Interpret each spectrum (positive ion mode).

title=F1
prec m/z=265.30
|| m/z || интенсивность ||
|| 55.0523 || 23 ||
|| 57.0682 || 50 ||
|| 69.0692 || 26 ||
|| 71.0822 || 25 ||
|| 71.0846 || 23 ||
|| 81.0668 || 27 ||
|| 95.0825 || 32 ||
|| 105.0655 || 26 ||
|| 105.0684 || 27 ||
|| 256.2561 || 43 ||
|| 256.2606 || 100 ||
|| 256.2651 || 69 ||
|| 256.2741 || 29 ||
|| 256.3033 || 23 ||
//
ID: Unknown. Retention time: 19.2 min.

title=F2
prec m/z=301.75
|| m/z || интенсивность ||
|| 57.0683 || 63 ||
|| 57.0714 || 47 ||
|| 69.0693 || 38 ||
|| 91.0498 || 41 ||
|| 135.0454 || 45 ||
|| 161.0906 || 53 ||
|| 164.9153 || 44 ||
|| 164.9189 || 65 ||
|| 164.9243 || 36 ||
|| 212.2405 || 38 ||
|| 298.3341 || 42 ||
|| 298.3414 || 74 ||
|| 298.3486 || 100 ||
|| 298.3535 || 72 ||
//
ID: No annotation. Retention time: 19.4 min.

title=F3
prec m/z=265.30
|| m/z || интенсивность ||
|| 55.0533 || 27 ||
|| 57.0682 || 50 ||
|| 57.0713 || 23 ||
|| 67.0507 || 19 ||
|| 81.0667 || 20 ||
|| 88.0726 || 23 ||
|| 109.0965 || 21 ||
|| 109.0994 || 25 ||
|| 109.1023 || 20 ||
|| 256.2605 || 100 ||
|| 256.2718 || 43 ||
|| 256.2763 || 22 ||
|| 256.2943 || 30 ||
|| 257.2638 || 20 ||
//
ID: No annotation. Retention time: 19.6 min.

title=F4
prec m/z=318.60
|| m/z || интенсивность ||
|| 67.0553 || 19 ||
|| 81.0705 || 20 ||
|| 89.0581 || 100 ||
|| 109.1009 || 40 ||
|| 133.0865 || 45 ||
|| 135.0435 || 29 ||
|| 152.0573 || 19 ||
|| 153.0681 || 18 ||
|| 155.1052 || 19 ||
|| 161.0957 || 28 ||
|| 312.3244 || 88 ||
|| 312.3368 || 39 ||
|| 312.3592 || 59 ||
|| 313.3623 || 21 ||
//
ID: By mass alone: 109.1009 C8H13+. Retention time: 19.6 min.

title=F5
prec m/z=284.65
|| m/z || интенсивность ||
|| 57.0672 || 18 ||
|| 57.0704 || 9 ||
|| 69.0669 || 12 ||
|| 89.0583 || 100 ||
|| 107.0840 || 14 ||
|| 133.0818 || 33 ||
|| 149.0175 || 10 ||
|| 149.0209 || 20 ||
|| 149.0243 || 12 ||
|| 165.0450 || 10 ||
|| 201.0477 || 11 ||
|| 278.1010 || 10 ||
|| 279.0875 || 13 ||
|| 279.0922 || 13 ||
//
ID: By mass alone: 57.0704 C4H9+. Retention time: 19.7 min.

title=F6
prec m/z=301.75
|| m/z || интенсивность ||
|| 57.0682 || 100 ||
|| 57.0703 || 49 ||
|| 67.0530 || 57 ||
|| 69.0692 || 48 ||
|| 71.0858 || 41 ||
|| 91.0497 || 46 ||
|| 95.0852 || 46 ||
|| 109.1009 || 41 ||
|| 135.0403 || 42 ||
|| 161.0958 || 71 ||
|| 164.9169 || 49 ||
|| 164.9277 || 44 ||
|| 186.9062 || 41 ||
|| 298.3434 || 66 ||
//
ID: By mass alone: 95.0852 C7H11+, 71.0858 C5H11+, 57.0703 C4H9+. Retention time: 20.0 min.

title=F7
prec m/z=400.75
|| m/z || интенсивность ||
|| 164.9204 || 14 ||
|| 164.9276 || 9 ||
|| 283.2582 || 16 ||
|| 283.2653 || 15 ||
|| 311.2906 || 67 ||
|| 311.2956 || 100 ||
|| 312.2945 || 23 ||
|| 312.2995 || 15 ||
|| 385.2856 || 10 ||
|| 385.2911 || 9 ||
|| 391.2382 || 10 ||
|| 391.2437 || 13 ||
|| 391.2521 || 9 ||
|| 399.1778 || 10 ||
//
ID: No annotation. Retention time: 20.2 min.

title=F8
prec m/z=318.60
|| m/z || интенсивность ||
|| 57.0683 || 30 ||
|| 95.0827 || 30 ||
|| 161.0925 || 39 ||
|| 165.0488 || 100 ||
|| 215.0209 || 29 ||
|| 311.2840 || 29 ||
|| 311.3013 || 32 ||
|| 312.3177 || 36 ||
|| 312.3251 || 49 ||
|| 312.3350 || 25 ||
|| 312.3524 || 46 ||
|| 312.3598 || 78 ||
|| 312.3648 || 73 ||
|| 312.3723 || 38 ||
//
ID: No annotation. Retention time: 20.6 min.

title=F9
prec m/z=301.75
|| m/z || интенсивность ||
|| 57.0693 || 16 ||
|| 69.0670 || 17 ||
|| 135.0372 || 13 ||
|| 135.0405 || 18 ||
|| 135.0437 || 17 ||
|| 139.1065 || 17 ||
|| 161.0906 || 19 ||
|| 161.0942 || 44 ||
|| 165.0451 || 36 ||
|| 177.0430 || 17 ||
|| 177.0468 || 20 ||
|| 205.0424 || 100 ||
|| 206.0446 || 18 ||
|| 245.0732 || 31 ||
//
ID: No confident match or formula. Retention time: 20.8 min.

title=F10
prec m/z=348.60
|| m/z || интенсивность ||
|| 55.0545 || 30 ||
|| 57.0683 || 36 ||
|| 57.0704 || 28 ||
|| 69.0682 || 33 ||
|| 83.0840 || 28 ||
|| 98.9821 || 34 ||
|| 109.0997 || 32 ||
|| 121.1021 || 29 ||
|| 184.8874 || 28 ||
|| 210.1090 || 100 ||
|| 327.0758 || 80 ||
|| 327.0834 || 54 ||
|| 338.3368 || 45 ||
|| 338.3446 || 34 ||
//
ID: By mass alone: 55.0545 C4H7+. Retention time: 20.9 min.

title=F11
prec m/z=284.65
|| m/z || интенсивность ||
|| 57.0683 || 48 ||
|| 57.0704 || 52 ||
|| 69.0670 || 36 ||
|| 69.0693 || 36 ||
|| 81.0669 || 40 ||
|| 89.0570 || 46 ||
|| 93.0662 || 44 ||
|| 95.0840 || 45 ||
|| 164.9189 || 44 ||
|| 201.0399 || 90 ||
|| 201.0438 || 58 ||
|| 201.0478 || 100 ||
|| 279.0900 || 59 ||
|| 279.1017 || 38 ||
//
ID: By mass alone: 57.0704 C4H9+. Retention time: 21.0 min.

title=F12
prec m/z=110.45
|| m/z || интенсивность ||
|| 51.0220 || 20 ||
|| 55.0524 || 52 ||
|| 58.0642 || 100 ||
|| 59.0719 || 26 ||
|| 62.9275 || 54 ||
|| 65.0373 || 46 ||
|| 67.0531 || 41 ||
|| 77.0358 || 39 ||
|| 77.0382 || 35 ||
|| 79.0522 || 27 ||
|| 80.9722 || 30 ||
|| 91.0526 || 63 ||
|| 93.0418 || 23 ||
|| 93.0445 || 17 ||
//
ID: Unknown. Retention time: 21.2 min.

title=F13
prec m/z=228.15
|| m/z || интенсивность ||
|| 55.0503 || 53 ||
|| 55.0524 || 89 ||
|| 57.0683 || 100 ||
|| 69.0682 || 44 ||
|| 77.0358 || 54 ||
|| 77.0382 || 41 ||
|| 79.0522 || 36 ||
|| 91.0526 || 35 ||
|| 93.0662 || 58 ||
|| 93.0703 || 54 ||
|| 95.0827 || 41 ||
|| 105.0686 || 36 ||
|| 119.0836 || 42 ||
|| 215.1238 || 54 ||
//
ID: By mass alone: 93.0703 C7H9+, 77.0382 C6H5+. Retention time: 21.5 min.

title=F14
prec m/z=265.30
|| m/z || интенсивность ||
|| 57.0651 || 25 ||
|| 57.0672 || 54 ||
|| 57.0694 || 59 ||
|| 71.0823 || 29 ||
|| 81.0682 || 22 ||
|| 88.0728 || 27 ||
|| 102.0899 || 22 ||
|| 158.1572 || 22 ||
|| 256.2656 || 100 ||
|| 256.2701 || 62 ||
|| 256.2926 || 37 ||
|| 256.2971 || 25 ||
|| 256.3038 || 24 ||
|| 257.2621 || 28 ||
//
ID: Unassigned. Retention time: 21.6 min.

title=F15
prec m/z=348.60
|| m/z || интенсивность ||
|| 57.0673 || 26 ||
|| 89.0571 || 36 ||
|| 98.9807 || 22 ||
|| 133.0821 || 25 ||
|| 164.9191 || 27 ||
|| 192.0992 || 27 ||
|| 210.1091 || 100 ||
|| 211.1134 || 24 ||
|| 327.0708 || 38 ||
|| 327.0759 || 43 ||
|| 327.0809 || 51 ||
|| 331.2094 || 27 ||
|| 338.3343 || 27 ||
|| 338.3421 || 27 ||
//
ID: Unassigned. Retention time: 21.9 min.

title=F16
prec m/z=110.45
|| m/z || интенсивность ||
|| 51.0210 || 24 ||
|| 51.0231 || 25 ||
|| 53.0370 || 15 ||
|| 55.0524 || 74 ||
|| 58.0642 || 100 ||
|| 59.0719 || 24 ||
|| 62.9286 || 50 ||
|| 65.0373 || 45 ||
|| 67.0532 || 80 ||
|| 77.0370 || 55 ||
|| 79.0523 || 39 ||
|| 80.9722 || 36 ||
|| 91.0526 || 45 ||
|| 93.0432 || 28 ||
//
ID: No annotation. Retention time: 22.5 min.

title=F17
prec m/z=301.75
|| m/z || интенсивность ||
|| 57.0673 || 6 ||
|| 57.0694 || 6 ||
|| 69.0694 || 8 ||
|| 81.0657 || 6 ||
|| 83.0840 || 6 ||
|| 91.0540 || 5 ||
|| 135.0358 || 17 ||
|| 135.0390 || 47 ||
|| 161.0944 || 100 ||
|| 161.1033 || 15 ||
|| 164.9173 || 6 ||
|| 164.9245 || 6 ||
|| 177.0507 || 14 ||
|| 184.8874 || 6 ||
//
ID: By mass alone: 91.0540 C7H7+. Retention time: 22.6 min.

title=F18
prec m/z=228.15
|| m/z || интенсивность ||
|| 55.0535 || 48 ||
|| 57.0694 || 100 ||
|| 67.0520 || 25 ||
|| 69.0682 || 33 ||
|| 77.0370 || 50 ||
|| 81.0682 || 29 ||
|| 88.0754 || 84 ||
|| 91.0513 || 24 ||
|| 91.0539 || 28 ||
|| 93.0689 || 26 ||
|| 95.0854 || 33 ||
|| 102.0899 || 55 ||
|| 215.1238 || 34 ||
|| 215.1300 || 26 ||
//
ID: By mass alone: 95.0854 C7H11+, 91.0539 C7H7+. Possible markers: 91.0539 (benzyl or tropylium). Retention time: 22.8 min.

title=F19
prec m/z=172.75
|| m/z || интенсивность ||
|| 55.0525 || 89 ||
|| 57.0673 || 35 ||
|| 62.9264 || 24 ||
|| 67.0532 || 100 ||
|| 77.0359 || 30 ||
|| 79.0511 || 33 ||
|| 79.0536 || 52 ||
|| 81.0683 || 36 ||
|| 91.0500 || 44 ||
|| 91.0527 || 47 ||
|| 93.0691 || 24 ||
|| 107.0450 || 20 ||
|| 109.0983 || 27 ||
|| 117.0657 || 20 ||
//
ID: No annotation. Retention time: 23.3 min.

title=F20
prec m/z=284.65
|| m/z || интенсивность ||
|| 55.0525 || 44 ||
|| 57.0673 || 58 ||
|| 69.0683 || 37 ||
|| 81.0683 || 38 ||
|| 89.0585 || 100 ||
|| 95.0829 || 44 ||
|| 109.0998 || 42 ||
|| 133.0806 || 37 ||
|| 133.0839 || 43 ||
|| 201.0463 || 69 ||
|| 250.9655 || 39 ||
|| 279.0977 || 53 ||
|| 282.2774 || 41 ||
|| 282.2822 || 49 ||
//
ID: No annotation. Retention time: 23.8 min.

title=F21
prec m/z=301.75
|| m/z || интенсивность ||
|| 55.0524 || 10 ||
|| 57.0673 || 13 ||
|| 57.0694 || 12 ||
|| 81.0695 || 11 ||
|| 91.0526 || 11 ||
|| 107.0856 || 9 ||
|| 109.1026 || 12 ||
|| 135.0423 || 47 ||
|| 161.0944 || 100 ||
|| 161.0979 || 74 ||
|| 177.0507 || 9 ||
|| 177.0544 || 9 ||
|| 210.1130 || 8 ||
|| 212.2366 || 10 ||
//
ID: By mass alone: 81.0695 C6H9+. Retention time: 24.4 min.

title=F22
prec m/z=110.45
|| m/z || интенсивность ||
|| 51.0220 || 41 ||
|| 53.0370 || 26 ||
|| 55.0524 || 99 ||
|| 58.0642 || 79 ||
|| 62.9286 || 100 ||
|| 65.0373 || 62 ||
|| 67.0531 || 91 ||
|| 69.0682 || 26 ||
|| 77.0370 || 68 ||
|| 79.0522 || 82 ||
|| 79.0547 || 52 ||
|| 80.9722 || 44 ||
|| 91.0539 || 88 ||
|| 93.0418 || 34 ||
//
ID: No confident match or formula. Retention time: 24.8 min.

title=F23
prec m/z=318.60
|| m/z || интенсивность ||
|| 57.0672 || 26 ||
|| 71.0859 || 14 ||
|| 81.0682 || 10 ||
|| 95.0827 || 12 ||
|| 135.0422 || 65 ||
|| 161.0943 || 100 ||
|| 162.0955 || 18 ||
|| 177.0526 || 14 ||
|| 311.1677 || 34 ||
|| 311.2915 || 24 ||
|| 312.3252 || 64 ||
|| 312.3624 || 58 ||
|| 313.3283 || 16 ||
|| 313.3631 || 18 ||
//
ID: By mass alone: 71.0859 C5H11+. Retention time: 25.2 min.

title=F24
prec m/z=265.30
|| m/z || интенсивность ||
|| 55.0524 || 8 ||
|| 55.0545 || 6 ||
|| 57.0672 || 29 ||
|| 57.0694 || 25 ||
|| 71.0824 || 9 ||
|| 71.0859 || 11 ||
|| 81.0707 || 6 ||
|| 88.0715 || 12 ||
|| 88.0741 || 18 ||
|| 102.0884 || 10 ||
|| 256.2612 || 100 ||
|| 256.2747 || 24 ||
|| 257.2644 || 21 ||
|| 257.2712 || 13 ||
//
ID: By mass alone: 55.0545 C4H7+. Retention time: 25.5 min.

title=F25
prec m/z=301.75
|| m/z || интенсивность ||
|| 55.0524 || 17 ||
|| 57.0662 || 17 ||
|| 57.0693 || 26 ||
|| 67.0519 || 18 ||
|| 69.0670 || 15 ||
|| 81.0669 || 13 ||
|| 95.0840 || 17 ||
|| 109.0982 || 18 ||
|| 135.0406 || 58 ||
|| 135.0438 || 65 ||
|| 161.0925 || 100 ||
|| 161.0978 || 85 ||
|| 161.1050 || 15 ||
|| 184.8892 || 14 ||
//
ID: Unknown. Retention time: 25.6 min.

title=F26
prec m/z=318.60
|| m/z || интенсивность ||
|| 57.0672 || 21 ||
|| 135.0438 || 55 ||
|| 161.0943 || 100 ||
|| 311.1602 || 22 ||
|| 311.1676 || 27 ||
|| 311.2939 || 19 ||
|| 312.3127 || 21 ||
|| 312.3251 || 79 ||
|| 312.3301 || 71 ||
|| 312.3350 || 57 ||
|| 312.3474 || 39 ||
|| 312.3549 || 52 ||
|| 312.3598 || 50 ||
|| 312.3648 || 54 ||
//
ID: Unknown. Retention time: 25.7 min.

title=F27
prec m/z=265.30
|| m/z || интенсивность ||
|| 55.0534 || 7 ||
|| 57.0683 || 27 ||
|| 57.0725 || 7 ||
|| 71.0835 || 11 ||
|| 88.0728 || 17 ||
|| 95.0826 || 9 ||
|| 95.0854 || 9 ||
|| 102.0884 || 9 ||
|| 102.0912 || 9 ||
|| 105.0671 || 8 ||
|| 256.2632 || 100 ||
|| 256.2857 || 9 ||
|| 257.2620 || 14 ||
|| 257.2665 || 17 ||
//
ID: No confident match or formula. Retention time: 25.9 min.

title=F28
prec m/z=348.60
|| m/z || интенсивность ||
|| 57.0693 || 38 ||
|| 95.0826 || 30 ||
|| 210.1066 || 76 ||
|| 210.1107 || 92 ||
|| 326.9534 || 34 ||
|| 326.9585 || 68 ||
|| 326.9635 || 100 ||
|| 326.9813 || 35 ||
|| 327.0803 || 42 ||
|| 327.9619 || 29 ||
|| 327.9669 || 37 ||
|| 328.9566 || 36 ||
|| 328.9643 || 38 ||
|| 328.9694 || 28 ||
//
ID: Unassigned. Retention time: 26.0 min.

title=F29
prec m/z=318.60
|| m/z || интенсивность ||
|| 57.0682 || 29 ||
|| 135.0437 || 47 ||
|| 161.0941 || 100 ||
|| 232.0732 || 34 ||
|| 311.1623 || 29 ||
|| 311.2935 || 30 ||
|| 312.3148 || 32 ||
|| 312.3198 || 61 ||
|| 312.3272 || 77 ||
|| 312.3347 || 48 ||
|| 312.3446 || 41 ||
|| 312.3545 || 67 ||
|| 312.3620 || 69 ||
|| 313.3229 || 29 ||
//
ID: No confident match or formula. Retention time: 26.3 min.

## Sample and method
Source given for the study: Water
This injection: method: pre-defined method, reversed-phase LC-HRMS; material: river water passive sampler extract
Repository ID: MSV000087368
